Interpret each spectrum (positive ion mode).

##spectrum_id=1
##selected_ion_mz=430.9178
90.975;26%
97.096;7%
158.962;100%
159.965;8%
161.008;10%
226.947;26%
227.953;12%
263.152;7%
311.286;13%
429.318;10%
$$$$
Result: Reads as salt cluster ion (C6H6O12Na7+). tR 43.6 min.

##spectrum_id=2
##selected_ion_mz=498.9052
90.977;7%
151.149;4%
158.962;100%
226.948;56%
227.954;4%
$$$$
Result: Likely inorganic or metal-containing ion. tR 43.6 min.

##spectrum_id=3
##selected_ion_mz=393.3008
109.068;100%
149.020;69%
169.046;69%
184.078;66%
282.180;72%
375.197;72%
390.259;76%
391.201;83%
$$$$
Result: Best ion formula, uncertain: C22H42NaO4+. This scan alone may not settle the call. tR 43.6 min.

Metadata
Sample origin: Pseudomonas aeruginosa
Acquired on: maXis
Preparation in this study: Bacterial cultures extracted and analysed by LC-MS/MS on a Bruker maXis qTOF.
Strain: PAO1 phzF2 transposon mutant
Genotype: phzF2 transposon insertion mutant
Treatment: pyocyanin
Project: Paeruginosa PAO1 - PhzF2 metabolomics
